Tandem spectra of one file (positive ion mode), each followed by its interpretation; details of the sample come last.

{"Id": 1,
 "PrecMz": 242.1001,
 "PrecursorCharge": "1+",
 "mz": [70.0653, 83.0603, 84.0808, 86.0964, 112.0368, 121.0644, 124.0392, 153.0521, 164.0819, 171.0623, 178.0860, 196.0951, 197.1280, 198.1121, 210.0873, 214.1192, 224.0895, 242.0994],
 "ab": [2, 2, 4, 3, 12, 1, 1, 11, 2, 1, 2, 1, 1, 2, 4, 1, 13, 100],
 "assignment": ["C4H8N+", "", "C5H10N+", "C5H12N+", "C3H7NNaO2+", "C8H9O+", "C6H6NO2+", "C6H10NaO3+", "", "C6H12NaO4+", "", "C8H15NNaO3+", "", "", "", "", "C9H15NNaO4+", "C9H17NNaO5+ precursor"]}
Assignment: Tentatively pantothenic acid, CC(C)(CO)C(O)C(=O)NCCC(=O)O (C9H17NO5, [M+Na]+). Estimated probability 0.58. Observed at 32 s.
Possible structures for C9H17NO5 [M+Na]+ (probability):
pantothenic acid, CC(C)(CO)C(O)C(=O)NCCC(=O)O: 0.58
2-[(2,4-dihydroxy-3,3-dimethylbutanoyl)amino]propanoic acid, CC(NC(=O)C(O)C(C)(C)CO)C(=O)O: 0.05
other: 0.37

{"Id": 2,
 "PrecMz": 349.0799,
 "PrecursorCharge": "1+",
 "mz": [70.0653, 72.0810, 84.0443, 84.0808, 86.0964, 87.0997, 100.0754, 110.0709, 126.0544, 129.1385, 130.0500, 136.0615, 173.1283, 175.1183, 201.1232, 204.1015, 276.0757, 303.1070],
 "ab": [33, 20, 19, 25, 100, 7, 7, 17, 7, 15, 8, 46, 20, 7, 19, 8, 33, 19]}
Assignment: By mass alone: 173.1283 C8H17N2O2+, 136.0615 C5H6N5+, 130.0500 C5H8NO3+, 129.1385 C7H17N2+, 110.0709 C5H8N3+, 100.0754 C5H10NO+, 86.0964 C5H12N+, 84.0808 C5H10N+, 84.0443 C4H6NO+, 72.0810 C4H10N+, 70.0653 C4H8N+. Observed at 34 s.

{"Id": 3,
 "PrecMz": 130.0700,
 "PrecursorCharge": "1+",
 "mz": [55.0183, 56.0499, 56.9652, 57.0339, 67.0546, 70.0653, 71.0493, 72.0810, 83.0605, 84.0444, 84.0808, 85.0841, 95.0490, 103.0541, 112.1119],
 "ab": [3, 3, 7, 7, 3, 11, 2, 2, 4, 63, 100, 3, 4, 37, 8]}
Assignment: By mass alone: 84.0808 C5H10N+, 70.0653 C4H8N+. Observed at 35 s.

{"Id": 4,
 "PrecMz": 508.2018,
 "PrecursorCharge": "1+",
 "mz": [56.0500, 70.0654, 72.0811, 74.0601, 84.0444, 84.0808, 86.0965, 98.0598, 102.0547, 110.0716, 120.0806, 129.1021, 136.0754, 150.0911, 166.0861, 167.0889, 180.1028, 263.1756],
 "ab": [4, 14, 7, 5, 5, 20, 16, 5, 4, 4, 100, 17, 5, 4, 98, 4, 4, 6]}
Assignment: By mass alone: 136.0754 C8H10NO+, 129.1021 C6H13N2O+, 120.0806 C8H10N+, 86.0965 C5H12N+, 84.0808 C5H10N+, 84.0444 C4H6NO+, 74.0601 C3H8NO+, 72.0811 C4H10N+, 70.0654 C4H8N+. Observed at 31 s.

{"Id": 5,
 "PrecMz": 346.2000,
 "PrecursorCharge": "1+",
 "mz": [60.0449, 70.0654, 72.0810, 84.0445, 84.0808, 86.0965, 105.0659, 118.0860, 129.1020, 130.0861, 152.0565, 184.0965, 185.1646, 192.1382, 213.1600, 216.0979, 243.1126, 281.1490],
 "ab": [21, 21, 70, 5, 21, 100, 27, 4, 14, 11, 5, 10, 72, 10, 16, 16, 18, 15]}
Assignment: By mass alone: 130.0861 C6H12NO2+, 129.1020 C6H13N2O+, 105.0659 C3H9N2O2+, 86.0965 C5H12N+, 84.0808 C5H10N+, 72.0810 C4H10N+, 70.0654 C4H8N+, 60.0449 C2H6NO+. Observed at 38 s.

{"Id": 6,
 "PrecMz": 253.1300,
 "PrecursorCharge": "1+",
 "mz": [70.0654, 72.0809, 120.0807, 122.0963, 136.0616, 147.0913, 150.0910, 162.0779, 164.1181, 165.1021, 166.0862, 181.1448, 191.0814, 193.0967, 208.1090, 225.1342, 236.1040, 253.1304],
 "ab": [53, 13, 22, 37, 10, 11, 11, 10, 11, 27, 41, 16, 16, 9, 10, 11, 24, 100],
 "assignment": ["C4H8N+", "C4H10N+", "C8H10N+", "C8H12N+", "", "C9H11N2+", "C9H12NO+", "C9H10N2O+•", "C9H14N3+", "C9H13N2O+", "C9H12NO2+", "C9H17N4+", "C10H11N2O2+", "C10H13N2O2+", "", "C10H17N4O2+", "", "C11H17N4O3+ precursor"]}
Assignment: Likely formula C11H16N4O3 ([M+H]+, ion C11H17N4O3+). Estimated probability 0.74. Observed at 37 s.

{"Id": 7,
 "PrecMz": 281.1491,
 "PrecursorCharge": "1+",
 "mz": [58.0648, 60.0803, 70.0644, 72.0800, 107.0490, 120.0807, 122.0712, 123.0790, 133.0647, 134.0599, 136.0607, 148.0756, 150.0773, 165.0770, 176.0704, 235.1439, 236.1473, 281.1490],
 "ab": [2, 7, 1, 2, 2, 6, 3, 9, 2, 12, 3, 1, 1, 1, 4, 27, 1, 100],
 "assignment": ["C3H8N+", "C3H10N+", "C4H8N+", "C4H10N+", "C7H7O+", "C8H10N+", "", "", "C9H9O+", "C8H8NO+", "C4H10NO4+", "C9H10NO+", "", "", "C10H10NO2+", "C13H19N2O2+", "", "C14H21N2O4+ precursor"]}
Assignment: Best ion formula, uncertain: C14H21N2O4+. Estimated probability 0.78. Observed at 32 s.
Possible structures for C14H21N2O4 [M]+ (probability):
C[N+](C)(C)CC(=O)NC(Cc1ccc(O)cc1)C(=O)O: 0.19
other: 0.81

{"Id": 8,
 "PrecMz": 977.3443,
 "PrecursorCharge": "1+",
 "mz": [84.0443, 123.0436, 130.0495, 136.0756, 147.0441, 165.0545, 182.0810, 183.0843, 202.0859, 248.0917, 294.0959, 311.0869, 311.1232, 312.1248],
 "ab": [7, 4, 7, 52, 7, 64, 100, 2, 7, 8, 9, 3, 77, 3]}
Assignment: By mass alone: 136.0756 C8H10NO+, 130.0495 C5H8NO3+, 84.0443 C4H6NO+. Observed at 33 s.

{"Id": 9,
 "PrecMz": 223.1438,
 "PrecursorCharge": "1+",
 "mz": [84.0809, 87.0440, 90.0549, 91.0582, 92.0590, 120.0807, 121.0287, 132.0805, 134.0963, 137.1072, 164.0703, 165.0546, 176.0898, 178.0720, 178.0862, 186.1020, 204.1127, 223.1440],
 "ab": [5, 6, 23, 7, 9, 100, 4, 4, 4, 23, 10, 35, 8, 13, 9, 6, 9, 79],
 "assignment": ["C5H10N+", "C4H7O2+", "C3H8NO2+", "", "", "C8H10N+", "C7H5O2+", "C9H10N+", "", "C8H13N2+", "C9H10NO2+", "", "", "", "C10H12NO2+", "", "", "C12H19N2O2+ precursor"]}
Assignment: Best ion formula, uncertain: C12H19N2O2+. Estimated probability 0.78. Observed at 36 s.

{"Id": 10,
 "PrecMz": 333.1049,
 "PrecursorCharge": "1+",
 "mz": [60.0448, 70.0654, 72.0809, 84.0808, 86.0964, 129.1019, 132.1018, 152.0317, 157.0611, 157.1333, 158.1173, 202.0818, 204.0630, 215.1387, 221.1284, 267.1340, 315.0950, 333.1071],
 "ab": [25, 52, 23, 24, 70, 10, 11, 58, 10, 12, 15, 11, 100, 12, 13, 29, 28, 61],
 "assignment": ["C2H6NO+", "C4H8N+", "C4H10N+", "C5H10N+", "C5H12N+", "C6H13N2O+", "C6H14NO2+", "C5H7NNaO3+", "C6H9N2O3+", "", "C8H16NO2+", "", "C9H11NNaO3+", "", "C12H17N2O2+", "", "C14H16N2NaO5+", "C14H18N2NaO6+ precursor"]}
Assignment: Likely Glutamyltyrosine, NC(CCC(=O)NC(Cc1ccc(O)cc1)C(=O)O)C(=O)O or a close isomer (C14H18N2O6, [M+Na]+). Estimated probability 0.77. Observed at 34 s.
Possible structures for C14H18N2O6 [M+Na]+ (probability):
Glutamyltyrosine, NC(CCC(=O)NC(Cc1ccc(O)cc1)C(=O)O)C(=O)O: 0.21
alpha-Glutamyl-Tyrosine, NC(CCC(=O)O)C(=O)NC(Cc1ccc(O)cc1)C(=O)O: 0.07
other: 0.72

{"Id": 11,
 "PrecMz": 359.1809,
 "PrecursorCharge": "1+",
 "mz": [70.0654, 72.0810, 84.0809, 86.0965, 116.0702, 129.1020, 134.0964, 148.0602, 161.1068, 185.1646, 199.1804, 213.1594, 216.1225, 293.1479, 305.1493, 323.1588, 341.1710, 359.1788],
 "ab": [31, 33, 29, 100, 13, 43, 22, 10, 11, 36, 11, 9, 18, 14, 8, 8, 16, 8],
 "assignment": ["C4H8N+", "C4H10N+", "C5H10N+", "C5H12N+", "C5H10NO2+", "C6H13N2O+", "C9H12N+", "C5H10NO4+", "C10H13N2+", "C10H21N2O+", "C11H23N2O+", "C11H21N2O2+", "C10H18NO4+", "", "C16H21N2O4+", "C16H23N2O5+", "C16H25N2O6+", "C16H27N2O7+ precursor"]}
Assignment: Best ion formula, uncertain: C16H27N2O7+. This spectrum alone may not be enough to confirm it. Estimated probability 0.66. Observed at 36 s.

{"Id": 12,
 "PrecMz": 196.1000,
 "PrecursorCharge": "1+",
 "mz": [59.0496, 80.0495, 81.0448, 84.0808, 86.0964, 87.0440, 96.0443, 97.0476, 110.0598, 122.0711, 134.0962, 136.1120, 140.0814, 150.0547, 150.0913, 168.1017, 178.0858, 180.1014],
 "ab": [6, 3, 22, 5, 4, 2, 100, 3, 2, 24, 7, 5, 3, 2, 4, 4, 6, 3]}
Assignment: Formula candidates: C7H18NO3S+ (score 0.18, explains 47%). By mass alone: 59.0496 C3H7O+. Observed at 32 s.

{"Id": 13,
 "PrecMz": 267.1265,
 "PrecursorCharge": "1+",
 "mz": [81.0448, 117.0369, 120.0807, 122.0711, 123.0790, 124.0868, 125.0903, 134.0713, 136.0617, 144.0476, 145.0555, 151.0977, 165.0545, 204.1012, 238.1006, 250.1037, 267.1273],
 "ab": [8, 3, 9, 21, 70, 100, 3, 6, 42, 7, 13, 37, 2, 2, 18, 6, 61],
 "assignment": ["C4H5N2+", "", "C8H10N+", "C6H8N3+", "C6H9N3+•", "C6H10N3+", "", "C7H8N3+", "", "C6H10NOS+", "", "C7H11N4+", "", "", "C11H16N3OS+", "", "C12H19N4OS+ precursor"]}
Assignment: Best ion formula, uncertain: C12H19N4OS+. Estimated probability 0.83. Observed at 30 s.

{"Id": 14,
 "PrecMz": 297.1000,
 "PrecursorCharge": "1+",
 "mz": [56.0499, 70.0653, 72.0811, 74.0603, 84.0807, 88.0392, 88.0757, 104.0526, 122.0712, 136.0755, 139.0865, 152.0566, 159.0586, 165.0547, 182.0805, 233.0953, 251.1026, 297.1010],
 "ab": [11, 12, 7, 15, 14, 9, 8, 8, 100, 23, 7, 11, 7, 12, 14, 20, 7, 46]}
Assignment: Formula candidates: C12H17N4O3S+ (score 0.37, explains 91%). By mass alone: 139.0865 C7H11N2O+, 136.0755 C8H10NO+, 122.0712 C6H8N3+, 88.0757 C4H10NO+, 88.0392 C3H6NO2+, 84.0807 C5H10N+, 74.0603 C3H8NO+, 72.0811 C4H10N+, 70.0653 C4H8N+, 56.0499 C3H6N+. Observed at 29 s.

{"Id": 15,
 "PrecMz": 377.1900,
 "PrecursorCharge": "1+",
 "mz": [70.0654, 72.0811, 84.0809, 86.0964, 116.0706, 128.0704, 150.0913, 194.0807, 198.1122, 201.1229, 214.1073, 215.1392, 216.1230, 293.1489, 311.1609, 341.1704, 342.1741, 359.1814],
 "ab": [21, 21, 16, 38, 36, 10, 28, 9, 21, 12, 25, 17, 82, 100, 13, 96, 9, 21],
 "assignment": ["C4H8N+", "C4H10N+", "C5H10N+", "C5H12N+", "C5H10NO2+", "C6H10NO2+", "C9H12NO+", "C10H12NO3+", "C10H16NO3+", "C9H17N2O3+", "C10H16NO4+", "C10H19N2O3+", "C10H18NO4+", "C15H21N2O4+", "C15H23N2O5+", "C16H25N2O6+", "", "C16H27N2O7+"]}
Assignment: Likely formula C16H28N2O8 ([M+H]+, ion C16H29N2O8+). Class: Carboxylic acids and derivatives. Estimated probability 0.89. Observed at 34 s.
Possible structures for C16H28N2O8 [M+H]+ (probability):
CC(C)C(NCC(=O)C(O)C(O)C(O)CO)C(=O)N1CCCC1C(=O)O (in silico): 0.09
CC(C)C(NCC1(O)OC(CO)C(O)C1O)C(=O)N1CCCC1C(=O)O (in silico): 0.05
other: 0.86

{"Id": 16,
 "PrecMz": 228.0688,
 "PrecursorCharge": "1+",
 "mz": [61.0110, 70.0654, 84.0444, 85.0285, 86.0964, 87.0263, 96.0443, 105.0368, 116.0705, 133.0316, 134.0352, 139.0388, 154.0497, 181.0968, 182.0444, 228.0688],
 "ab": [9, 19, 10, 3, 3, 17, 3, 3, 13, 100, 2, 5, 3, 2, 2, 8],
 "assignment": ["C2H5S+", "C4H8N+", "C4H6NO+", "", "", "C4H7S+", "", "", "C5H10NO2+", "C5H9O2S+", "", "C7H7O3+", "", "", "", "C10H14NO3S+ precursor"]}
Assignment: Best ion formula, uncertain: C10H14NO3S+. Estimated probability 0.70. Observed at 36 s.
Possible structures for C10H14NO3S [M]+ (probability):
CSCCC(C(=O)O)[n+]1cccc(O)c1 (in silico): 0.17
other: 0.83

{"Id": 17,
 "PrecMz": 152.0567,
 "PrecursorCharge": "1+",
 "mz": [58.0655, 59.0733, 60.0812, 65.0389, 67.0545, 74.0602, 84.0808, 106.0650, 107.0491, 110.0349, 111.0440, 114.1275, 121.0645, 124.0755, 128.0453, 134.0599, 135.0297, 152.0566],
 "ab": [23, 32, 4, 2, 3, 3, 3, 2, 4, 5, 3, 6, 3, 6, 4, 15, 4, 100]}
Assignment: The ion is C5H6N5O+. Observed at 31 s.

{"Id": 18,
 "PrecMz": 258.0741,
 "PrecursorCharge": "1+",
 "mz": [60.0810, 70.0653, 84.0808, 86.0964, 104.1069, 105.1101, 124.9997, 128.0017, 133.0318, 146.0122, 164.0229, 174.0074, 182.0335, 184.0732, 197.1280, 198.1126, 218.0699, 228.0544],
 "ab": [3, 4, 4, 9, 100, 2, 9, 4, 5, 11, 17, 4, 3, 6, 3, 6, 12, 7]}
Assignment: Best ion formula, uncertain: C12H13NNaO4+. This ion alone may not settle the call. Much of the strong signal is not assigned to this ion. Observed at 33 s.

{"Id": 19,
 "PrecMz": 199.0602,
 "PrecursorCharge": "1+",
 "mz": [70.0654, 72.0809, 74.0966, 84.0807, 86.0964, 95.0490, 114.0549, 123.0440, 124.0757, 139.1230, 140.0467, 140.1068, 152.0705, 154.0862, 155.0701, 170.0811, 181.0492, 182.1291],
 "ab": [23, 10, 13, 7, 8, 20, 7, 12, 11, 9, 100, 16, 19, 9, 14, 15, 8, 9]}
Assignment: Mass differences fit CO2 to 155.0701. By mass alone: 155.0701 C8H11O3+, 123.0440 C7H7O2+, 95.0490 C6H7O+. Observed at 36 s.

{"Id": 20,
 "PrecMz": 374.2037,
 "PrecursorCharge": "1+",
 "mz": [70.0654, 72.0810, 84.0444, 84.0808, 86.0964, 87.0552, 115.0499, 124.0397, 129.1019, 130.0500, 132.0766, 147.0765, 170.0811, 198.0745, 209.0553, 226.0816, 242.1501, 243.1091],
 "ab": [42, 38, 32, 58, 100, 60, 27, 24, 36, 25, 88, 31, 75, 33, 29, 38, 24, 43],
 "assignment": ["C4H8N+", "C4H10N+", "C4H6NO+", "C5H10N+", "C5H12N+", "C3H7N2O+", "C4H7N2O2+", "C6H6NO2+", "C6H13N2O+", "C5H8NO3+", "C4H10N3O2+", "C5H11N2O3+", "C8H12NO3+", "C7H10N4O3+•", "", "C9H12N3O4+", "C11H20N3O3+", "C9H15N4O4+"]}
Assignment: Best ion formula, uncertain: C15H28N5O6+. This spectrum alone may not be enough to confirm it. Estimated probability 0.58. Observed at 37 s.

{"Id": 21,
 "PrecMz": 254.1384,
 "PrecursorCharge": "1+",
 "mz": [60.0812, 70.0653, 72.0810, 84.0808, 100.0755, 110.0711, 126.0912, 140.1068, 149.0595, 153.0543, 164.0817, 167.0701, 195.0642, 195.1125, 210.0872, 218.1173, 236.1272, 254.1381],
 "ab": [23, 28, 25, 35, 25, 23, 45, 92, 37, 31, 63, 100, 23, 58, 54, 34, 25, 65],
 "assignment": ["C3H10N+", "C4H8N+", "C4H10N+", "C5H10N+", "C5H10NO+", "", "C7H12NO+", "C8H14NO+", "C9H9O2+", "C8H9O3+", "", "C9H11O3+", "C10H11O4+", "", "", "C13H16NO2+", "C13H18NO3+", "C13H20NO4+ precursor"]}
Assignment: Best ion formula, uncertain: C13H20NO4+. Estimated probability 0.69. Observed at 33 s.

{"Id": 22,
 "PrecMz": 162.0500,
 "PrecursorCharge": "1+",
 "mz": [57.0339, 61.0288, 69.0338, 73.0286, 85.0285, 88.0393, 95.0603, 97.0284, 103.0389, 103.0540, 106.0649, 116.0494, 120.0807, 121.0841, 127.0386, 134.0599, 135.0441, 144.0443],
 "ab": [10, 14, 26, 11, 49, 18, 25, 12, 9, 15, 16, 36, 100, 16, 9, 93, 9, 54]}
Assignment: By mass alone: 103.0540 C8H7+, 95.0603 C5H7N2+, 88.0393 C3H6NO2+, 61.0288 C2H5O2+. Observed at 29 s.

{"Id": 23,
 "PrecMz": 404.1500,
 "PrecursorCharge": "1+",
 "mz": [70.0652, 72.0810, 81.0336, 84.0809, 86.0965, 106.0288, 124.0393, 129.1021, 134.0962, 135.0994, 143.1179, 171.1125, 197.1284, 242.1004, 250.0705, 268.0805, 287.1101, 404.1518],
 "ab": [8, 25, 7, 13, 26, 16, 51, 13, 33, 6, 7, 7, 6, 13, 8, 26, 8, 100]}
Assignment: By mass alone: 171.1125 C8H15N2O2+, 143.1179 C7H15N2O+, 134.0962 C9H12N+, 129.1021 C6H13N2O+, 124.0393 C6H6NO2+, 86.0965 C5H12N+, 84.0809 C5H10N+, 81.0336 C5H5O+, 72.0810 C4H10N+, 70.0652 C4H8N+. Observed at 35 s.

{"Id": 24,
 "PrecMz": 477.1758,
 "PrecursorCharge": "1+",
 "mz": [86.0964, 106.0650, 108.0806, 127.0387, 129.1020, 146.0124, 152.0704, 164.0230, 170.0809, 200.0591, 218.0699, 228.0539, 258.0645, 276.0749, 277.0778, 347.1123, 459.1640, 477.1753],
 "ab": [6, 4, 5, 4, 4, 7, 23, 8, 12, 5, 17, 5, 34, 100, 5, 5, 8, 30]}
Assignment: By mass alone: 170.0809 C8H12NO3+, 152.0704 C8H10NO2+, 86.0964 C5H12N+. Observed at 33 s.

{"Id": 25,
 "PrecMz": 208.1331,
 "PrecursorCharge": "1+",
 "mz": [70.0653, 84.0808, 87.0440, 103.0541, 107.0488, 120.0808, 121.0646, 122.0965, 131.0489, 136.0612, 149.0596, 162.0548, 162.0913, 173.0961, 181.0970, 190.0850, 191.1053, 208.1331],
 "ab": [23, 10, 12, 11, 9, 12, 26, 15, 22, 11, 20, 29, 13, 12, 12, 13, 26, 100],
 "assignment": ["C4H8N+", "C5H10N+", "C4H7O2+", "C8H7+", "C7H7O+", "C8H10N+", "C8H9O+", "C8H12N+", "C9H7O+", "", "C9H9O2+", "", "C10H12NO+", "C12H13O+", "", "", "", "C12H18NO2+ precursor"]}
Assignment: The ion is C12H18NO2+. Estimated probability 0.95. Observed at 37 s.

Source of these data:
Source given for the study: C57BL/6N
MS platform: Q Exactive
Material: control food
Method: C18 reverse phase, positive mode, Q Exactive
Time: post stress
Latitude and longitude as deposited: 42.06 N, 87.67 W
Extract: methanol-water (1:1)
Project: ONR Primary - Stool
Repository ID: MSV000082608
